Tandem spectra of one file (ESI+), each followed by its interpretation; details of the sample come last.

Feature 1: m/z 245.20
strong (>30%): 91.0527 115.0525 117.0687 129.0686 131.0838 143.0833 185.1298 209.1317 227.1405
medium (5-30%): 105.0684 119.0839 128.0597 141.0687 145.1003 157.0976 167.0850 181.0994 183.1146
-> Likely inorganic or metal-containing ion. This scan alone may not settle the call. Retention time: 1030 s.

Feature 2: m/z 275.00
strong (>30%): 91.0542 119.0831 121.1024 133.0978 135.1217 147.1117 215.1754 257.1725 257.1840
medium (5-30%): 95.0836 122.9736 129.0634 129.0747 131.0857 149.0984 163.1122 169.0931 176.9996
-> Likely inorganic or metal-containing ion. This scan alone may not settle the call. Retention time: 1031 s.

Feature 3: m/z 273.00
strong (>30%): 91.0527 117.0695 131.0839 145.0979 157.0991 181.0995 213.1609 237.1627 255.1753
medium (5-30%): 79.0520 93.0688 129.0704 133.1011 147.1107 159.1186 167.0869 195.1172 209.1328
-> Likely inorganic or metal-containing ion. This scan alone may not settle the call. Retention time: 1031 s.

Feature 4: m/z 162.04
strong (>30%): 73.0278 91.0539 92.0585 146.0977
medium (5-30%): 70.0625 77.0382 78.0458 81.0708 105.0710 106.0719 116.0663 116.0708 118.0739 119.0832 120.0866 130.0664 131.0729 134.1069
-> Unknown. Retention time: 1031 s.

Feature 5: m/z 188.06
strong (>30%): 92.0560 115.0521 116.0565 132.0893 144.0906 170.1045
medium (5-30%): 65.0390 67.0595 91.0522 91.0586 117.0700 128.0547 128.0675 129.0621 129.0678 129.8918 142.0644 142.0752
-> Likely inorganic or metal-containing ion. This scan alone may not settle the call. Retention time: 1031 s.

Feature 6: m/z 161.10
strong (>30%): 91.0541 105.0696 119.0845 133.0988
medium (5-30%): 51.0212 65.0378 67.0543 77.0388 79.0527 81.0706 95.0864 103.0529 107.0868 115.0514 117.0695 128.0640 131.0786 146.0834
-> No annotation. Retention time: 1032 s.

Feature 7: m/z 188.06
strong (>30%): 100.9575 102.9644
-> Likely inorganic or metal-containing ion. This scan alone may not settle the call. Retention time: 1039 s.

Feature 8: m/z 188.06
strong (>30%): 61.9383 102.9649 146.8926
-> Likely inorganic or metal-containing ion. This scan alone may not settle the call. Retention time: 1042 s.

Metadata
Organism or sample type: Mus musculus
MS platform: ABI Sciex 5600 TripleTOF
Preparation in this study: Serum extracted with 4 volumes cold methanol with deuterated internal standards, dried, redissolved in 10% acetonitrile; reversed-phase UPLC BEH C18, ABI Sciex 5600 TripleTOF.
Treatment: none (chow diet)
Material: serum
Genotype: wild type
Run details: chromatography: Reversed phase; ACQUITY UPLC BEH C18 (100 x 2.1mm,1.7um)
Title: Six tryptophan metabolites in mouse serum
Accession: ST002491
